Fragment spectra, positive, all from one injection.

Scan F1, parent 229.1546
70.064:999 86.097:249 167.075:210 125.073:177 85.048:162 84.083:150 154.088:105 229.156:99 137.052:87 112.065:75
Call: Ion formula probably C11H21N2O3+. May be an in-source fragment. Elutes at 7.6 min.

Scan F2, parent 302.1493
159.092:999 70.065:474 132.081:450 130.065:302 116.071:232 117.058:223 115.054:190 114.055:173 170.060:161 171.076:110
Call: [M+H]+ of C16H19N3O3; probably trp-pro, NC(Cc1c[nH]c2ccccc12)C(=O)N1CCCC1C(=O)O or a near isomer. (p = 0.85). Elutes at 7.6 min.
Peak assignments: m/z 70.065 C4H8N+; m/z 114.055 C5H8NO2+; m/z 115.054 C9H7+; m/z 116.071 C5H10NO2+; m/z 117.058 C8H7N+•; m/z 130.065 C9H8N+; m/z 132.081 C9H10N+; m/z 159.092 C10H11N2+; m/z 170.060 C11H8NO+; m/z 171.076 C7H11N2O3+
Structure candidates for C16H19N3O3 [M+H]+, most likely first: trp-pro, NC(Cc1c[nH]c2ccccc12)C(=O)N1CCCC1C(=O)O, p=0.47; not listed, p=0.53

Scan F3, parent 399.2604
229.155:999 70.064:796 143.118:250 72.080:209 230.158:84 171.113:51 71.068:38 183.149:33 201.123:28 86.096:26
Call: Tentatively CCC(C)C(NC(=O)C1CCCN1C(=O)C(NC(=O)C(C)N)C(C)C)C(=O)O or a related isomer (C19H34N4O5, [M+H]+). (p = 0.52). Elutes at 7.6 min.
Peak assignments: m/z 70.064 C4H8N+; m/z 72.080 C4H10N+; m/z 143.118 C7H15N2O+; m/z 171.113 C8H15N2O2+; m/z 229.155 C11H21N2O3+
Structure candidates for C19H34N4O5 [M+H]+, most likely first: CCC(C)C(NC(=O)C1CCCN1C(=O)C(NC(=O)C(C)N)C(C)C)C(=O)O, p=0.36; CC(C)CC(NC(=O)C1CCCN1C(=O)C(NC(=O)C(C)N)C(C)C)C(=O)O (in silico), p=0.03; not listed, p=0.61

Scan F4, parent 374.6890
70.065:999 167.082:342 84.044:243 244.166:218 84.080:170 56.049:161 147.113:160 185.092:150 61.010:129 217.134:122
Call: By mass alone: 167.082 C8H11N2O2+, 147.113 C6H15N2O2+, 84.080 C5H10N+, 70.065 C4H8N+, 56.049 C3H6N+. Commonly read as 84.080 (lysine or pipecolate immonium), 70.065 (proline immonium), though other structures fit. Elutes at 7.6 min.

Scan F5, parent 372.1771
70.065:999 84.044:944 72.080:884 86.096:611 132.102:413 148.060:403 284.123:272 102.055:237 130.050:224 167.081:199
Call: Ion formula probably C16H26N3O7+. (p = 0.51). Elutes at 7.6 min.
Peak assignments: m/z 70.065 C4H8N+; m/z 72.080 C4H10N+; m/z 84.044 C4H6NO+; m/z 86.096 C5H12N+; m/z 102.055 C4H8NO2+; m/z 130.050 C5H8NO3+; m/z 132.102 C6H14NO2+; m/z 148.060 C5H10NO4+; m/z 167.081 C8H11N2O2+; m/z 284.123 C12H18N3O5+

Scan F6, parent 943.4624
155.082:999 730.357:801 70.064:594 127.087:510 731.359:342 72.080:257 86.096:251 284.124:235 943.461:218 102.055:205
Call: By mass alone: 155.082 C7H11N2O2+, 127.087 C6H11N2O+, 102.055 C4H8NO2+, 86.096 C5H12N+. Commonly read as 86.096 (leucine or isoleucine immonium), though other structures fit. Elutes at 7.6 min.

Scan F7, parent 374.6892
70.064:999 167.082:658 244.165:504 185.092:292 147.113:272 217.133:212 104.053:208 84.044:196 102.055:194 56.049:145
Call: By mass alone: 167.082 C8H11N2O2+, 147.113 C6H15N2O2+, 102.055 C4H8NO2+, 84.044 C4H6NO+, 70.064 C4H8N+, 56.049 C3H6N+. Commonly read as 84.044 (glutamate or glutamine fragment), 70.064 (proline immonium), though other structures fit. Elutes at 7.6 min.

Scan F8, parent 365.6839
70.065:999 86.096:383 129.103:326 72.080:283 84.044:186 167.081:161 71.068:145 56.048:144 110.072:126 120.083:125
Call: By mass alone: 129.103 C6H13N2O+, 110.072 C5H8N3+, 86.096 C5H12N+, 84.044 C4H6NO+, 72.080 C4H10N+, 70.065 C4H8N+. Commonly read as 86.096 (leucine or isoleucine immonium), 84.044 (glutamate or glutamine fragment), 70.065 (proline immonium), though other structures fit. Elutes at 7.7 min.

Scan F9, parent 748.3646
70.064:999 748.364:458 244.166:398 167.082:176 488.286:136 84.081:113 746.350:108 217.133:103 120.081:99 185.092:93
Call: [M+H]+ of C35H53N7O9S; probably CSCCC(NC(=O)C(N)CCC(=O)O)C(=O)N1CCCC1C(=O)NC(Cc1ccccc1)C(=O)N1CCCC1C(=O)NC(CCCCN)C(=O)O or a near isomer. Class: Polypeptides. (p = 0.72). Elutes at 7.7 min.
Peak assignments: m/z 70.064 C4H8N+; m/z 84.081 C5H10N+; m/z 120.081 C8H10N+; m/z 167.082 C8H11N2O2+; m/z 185.092 C8H13N2O3+; m/z 217.133 C13H17N2O+; m/z 244.166 C11H22N3O3+; m/z 748.364 precursor
Structure candidates for C35H53N7O9S [M+H]+, most likely first: CSCCC(NC(=O)C(N)CCC(=O)O)C(=O)N1CCCC1C(=O)NC(Cc1ccccc1)C(=O)N1CCCC1C(=O)NC(CCCCN)C(=O)O, p=0.72; not listed, p=0.28

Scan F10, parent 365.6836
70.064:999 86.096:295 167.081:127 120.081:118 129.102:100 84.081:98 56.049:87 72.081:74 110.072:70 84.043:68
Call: By mass alone: 129.102 C6H13N2O+, 120.081 C8H10N+, 84.081 C5H10N+, 72.081 C4H10N+. Elutes at 7.7 min.

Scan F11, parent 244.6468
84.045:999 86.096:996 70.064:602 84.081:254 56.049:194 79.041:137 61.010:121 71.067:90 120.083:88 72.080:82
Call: No annotation. Elutes at 7.7 min.

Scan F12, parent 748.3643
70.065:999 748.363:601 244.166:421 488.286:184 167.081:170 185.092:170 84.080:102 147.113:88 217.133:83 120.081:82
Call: Formula candidates: C37H54N3O13+, score 0.38. By mass alone: 147.113 C6H15N2O2+, 120.081 C8H10N+, 84.080 C5H10N+, 70.065 C4H8N+. Commonly read as 70.065 (proline immonium), though other structures fit. Elutes at 7.7 min.

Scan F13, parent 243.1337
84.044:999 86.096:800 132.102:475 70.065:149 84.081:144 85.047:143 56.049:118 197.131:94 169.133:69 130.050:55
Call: Ion formula probably C11H19N2O4+. May be an in-source fragment. (p = 0.83). Elutes at 7.7 min.
Peak assignments: m/z 56.049 C3H6N+; m/z 70.065 C4H8N+; m/z 84.044 C4H6NO+; m/z 84.081 C5H10N+; m/z 86.096 C5H12N+; m/z 130.050 C5H8NO3+; m/z 132.102 C6H14NO2+

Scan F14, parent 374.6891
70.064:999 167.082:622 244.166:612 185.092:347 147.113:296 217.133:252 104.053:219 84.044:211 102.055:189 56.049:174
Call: By mass alone: 167.082 C8H11N2O2+, 147.113 C6H15N2O2+, 102.055 C4H8NO2+, 84.044 C4H6NO+, 56.049 C3H6N+. Commonly read as 84.044 (glutamate or glutamine fragment), though other structures fit. Elutes at 7.7 min.

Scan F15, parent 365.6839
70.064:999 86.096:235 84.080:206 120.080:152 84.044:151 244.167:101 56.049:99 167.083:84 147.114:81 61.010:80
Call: By mass alone: 120.080 C8H10N+, 86.096 C5H12N+, 84.080 C5H10N+, 84.044 C4H6NO+. Commonly read as 120.080 (phenylalanine immonium), 86.096 (leucine or isoleucine immonium), 84.080 (lysine or pipecolate immonium), though other structures fit. Elutes at 7.7 min.

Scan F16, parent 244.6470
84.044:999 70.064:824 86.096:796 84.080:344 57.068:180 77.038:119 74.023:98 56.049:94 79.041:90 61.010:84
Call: Unknown. Elutes at 7.7 min.

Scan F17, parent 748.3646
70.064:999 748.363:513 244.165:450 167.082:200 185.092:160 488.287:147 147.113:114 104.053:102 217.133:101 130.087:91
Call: By mass alone: 167.082 C8H11N2O2+, 147.113 C6H15N2O2+, 130.087 C6H12NO2+. Elutes at 7.7 min.

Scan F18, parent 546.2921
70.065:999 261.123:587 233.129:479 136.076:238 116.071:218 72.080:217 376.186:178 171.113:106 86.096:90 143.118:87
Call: Tentatively CC(N)C(=O)NC(C(=O)N1CCCC1C(=O)NC(Cc1ccc(O)cc1)C(=O)N1CCCC1C(=O)O)C(C)C or a related isomer (C27H39N5O7, [M+H]+). (p = 0.56). Elutes at 7.7 min.
Peak assignments: m/z 70.065 C4H8N+; m/z 72.080 C4H10N+; m/z 86.096 C5H12N+; m/z 116.071 C5H10NO2+; m/z 136.076 C8H10NO+; m/z 143.118 C7H15N2O+; m/z 171.113 C8H15N2O2+; m/z 233.129 C13H17N2O2+; m/z 261.123 C14H17N2O3+; m/z 376.186 C19H26N3O5+
Structure candidates for C27H39N5O7 [M+H]+, most likely first: CC(N)C(=O)NC(C(=O)N1CCCC1C(=O)NC(Cc1ccc(O)cc1)C(=O)N1CCCC1C(=O)O)C(C)C, p=0.56; not listed, p=0.44

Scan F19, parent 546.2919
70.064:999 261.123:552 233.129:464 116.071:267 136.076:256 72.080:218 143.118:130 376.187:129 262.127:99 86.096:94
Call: Tentatively CC(N)C(=O)NC(C(=O)N1CCCC1C(=O)NC(Cc1ccc(O)cc1)C(=O)N1CCCC1C(=O)O)C(C)C or a related isomer (C27H39N5O7, [M+H]+). (p = 0.56). Elutes at 7.7 min.
Peak assignments: m/z 70.064 C4H8N+; m/z 72.080 C4H10N+; m/z 86.096 C5H12N+; m/z 116.071 C5H10NO2+; m/z 136.076 C8H10NO+; m/z 143.118 C7H15N2O+; m/z 233.129 C13H17N2O2+; m/z 261.123 C14H17N2O3+; m/z 376.187 C19H26N3O5+
Structure candidates for C27H39N5O7 [M+H]+, most likely first: CC(N)C(=O)NC(C(=O)N1CCCC1C(=O)NC(Cc1ccc(O)cc1)C(=O)N1CCCC1C(=O)O)C(C)C, p=0.56; not listed, p=0.44

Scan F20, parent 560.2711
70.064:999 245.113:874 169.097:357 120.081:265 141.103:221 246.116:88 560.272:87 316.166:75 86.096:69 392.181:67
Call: [M+H]+ of C27H37N5O8; probably CC(N)C(=O)N1CCCC1C(=O)NC(Cc1ccccc1)C(=O)N1CCCC1C(=O)NC(CCC(=O)O)C(=O)O or a near isomer. Class: Polypeptides. (p = 0.77). Elutes at 7.7 min.
Peak assignments: m/z 70.064 C4H8N+; m/z 86.096 C5H12N+; m/z 120.081 C8H10N+; m/z 141.103 C7H13N2O+; m/z 169.097 C8H13N2O2+; m/z 245.113 C10H17N2O5+; m/z 316.166 C17H22N3O3+; m/z 392.181 C19H26N3O6+; m/z 560.272 precursor
Structure candidates for C27H37N5O8 [M+H]+, most likely first: CC(N)C(=O)N1CCCC1C(=O)NC(Cc1ccccc1)C(=O)N1CCCC1C(=O)NC(CCC(=O)O)C(=O)O, p=0.77; not listed, p=0.23

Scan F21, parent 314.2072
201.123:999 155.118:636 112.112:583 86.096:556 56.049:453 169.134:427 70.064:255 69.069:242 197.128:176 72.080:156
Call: C15H28N3O4+; most likely C15H27N3O4 as [M+H]+. No structure assigned. (p = 0.77). Elutes at 7.7 min.
Peak assignments: m/z 56.049 C3H6N+; m/z 69.069 C5H9+; m/z 70.064 C4H8N+; m/z 72.080 C4H10N+; m/z 86.096 C5H12N+; m/z 112.112 C7H14N+; m/z 155.118 C8H15N2O+; m/z 169.134 C9H17N2O+; m/z 197.128 C10H17N2O2+; m/z 201.123 C9H17N2O3+

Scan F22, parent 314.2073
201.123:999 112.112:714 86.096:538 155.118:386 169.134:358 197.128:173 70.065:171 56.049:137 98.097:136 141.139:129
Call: C15H28N3O4+; most likely C15H27N3O4 as [M+H]+. No structure assigned. (p = 0.77). Elutes at 7.7 min.
Peak assignments: m/z 56.049 C3H6N+; m/z 70.065 C4H8N+; m/z 86.096 C5H12N+; m/z 98.097 C6H12N+; m/z 112.112 C7H14N+; m/z 141.139 C8H17N2+; m/z 155.118 C8H15N2O+; m/z 169.134 C9H17N2O+; m/z 197.128 C10H17N2O2+; m/z 201.123 C9H17N2O3+

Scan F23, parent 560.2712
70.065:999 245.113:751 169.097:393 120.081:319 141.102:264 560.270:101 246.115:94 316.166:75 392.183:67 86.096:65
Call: [M+H]+ of C27H37N5O8; probably CC(N)C(=O)N1CCCC1C(=O)NC(Cc1ccccc1)C(=O)N1CCCC1C(=O)NC(CCC(=O)O)C(=O)O or a near isomer. (p = 0.77). Elutes at 7.7 min.
Peak assignments: m/z 70.065 C4H8N+; m/z 86.096 C5H12N+; m/z 120.081 C8H10N+; m/z 141.102 C7H13N2O+; m/z 169.097 C8H13N2O2+; m/z 245.113 C10H17N2O5+; m/z 316.166 C17H22N3O3+; m/z 392.183 C19H26N3O6+; m/z 560.270 precursor
Structure candidates for C27H37N5O8 [M+H]+, most likely first: CC(N)C(=O)N1CCCC1C(=O)NC(Cc1ccccc1)C(=O)N1CCCC1C(=O)NC(CCC(=O)O)C(=O)O, p=0.77; not listed, p=0.23

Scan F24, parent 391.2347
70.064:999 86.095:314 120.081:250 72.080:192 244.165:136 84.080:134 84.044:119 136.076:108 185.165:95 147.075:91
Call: By mass alone: 136.076 C8H10NO+, 120.081 C8H10N+, 72.080 C4H10N+. Commonly read as 120.081 (phenylalanine immonium), though other structures fit. Elutes at 7.7 min.

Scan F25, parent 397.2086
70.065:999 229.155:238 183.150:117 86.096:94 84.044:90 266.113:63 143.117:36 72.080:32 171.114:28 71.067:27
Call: C18H29N4O6+; most likely C18H28N4O6 as [M+H]+. No structure assigned. (p = 0.89). Elutes at 7.7 min.
Peak assignments: m/z 70.065 C4H8N+; m/z 84.044 C4H6NO+; m/z 86.096 C5H12N+; m/z 183.150 C10H19N2O+; m/z 229.155 C11H21N2O3+
Structure candidates for C18H28N4O6 [M+H]+, most likely first: CCC(C)C(NC(=O)C1CCCN1C(=O)CNC(=O)C1CCC(=O)N1)C(=O)O (in silico), p=0.11; CC(C)CC(NC(=O)C1CCCN1C(=O)CNC(=O)C1CCC(=O)N1)C(=O)O (in silico), p=0.03; not listed, p=0.86

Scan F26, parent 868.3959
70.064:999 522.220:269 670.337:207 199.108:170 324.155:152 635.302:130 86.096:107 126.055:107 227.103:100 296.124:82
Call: By mass alone: 86.096 C5H12N+. Elutes at 7.7 min.

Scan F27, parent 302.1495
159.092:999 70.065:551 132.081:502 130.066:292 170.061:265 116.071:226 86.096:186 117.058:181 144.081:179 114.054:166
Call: [M+H]+ of C16H19N3O3; probably trp-pro, NC(Cc1c[nH]c2ccccc12)C(=O)N1CCCC1C(=O)O or a near isomer. Class: Carboxylic acids and derivatives. (p = 0.80). Elutes at 7.7 min.
Peak assignments: m/z 70.065 C4H8N+; m/z 86.096 C5H12N+; m/z 114.054 C5H8NO2+; m/z 116.071 C5H10NO2+; m/z 117.058 C8H7N+•; m/z 130.066 C9H8N+; m/z 132.081 C9H10N+; m/z 144.081 C10H10N+; m/z 159.092 C10H11N2+; m/z 170.061 C11H8NO+
Structure candidates for C16H19N3O3 [M+H]+, most likely first: trp-pro, NC(Cc1c[nH]c2ccccc12)C(=O)N1CCCC1C(=O)O, p=0.80; not listed, p=0.20

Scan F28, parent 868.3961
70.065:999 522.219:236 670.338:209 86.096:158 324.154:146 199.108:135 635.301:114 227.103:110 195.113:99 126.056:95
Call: By mass alone: 126.056 C6H8NO2+, 86.096 C5H12N+, 70.065 C4H8N+. Commonly read as 86.096 (leucine or isoleucine immonium), 70.065 (proline immonium), though other structures fit. Elutes at 7.7 min.

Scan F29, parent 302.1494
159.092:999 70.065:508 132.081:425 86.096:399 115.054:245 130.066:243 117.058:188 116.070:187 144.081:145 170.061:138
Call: [M+H]+ of C16H19N3O3; probably trp-pro, NC(Cc1c[nH]c2ccccc12)C(=O)N1CCCC1C(=O)O or a near isomer. (p = 0.86). Elutes at 7.7 min.
Peak assignments: m/z 70.065 C4H8N+; m/z 86.096 C5H12N+; m/z 115.054 C9H7+; m/z 116.070 C5H10NO2+; m/z 117.058 C8H7N+•; m/z 130.066 C9H8N+; m/z 132.081 C9H10N+; m/z 144.081 C10H10N+; m/z 159.092 C10H11N2+; m/z 170.061 C11H8NO+
Structure candidates for C16H19N3O3 [M+H]+, most likely first: trp-pro, NC(Cc1c[nH]c2ccccc12)C(=O)N1CCCC1C(=O)O, p=0.48; not listed, p=0.52

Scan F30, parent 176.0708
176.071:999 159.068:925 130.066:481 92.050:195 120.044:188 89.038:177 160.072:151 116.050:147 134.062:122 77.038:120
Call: Ion formula probably C10H10NO2+. The call may need more than this one scan. (p = 0.74). Elutes at 7.7 min.
Peak assignments: m/z 77.038 C6H5+; m/z 89.038 C7H5+; m/z 92.050 C6H6N+; m/z 116.050 C8H6N+; m/z 120.044 C7H6NO+; m/z 130.066 C9H8N+; m/z 159.068 C10H9NO+•; m/z 176.071 precursor
Structure candidates for C10H9NO2 [M+H]+, most likely first: 1-hydroxy-2-methylquinolin-4-one, Cc1cc(=O)c2ccccc2n1O, p=0.29; not listed, p=0.71

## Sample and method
Organism: Pseudomonas aeruginosa
Instrument: timsTOF Pro
Strain: isolate ZG302383
Material: bacterial cell pellet
Medium: LB medium
Time: grown to OD600 about 2
Method: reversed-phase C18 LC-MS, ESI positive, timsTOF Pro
Extract: methanol
Study: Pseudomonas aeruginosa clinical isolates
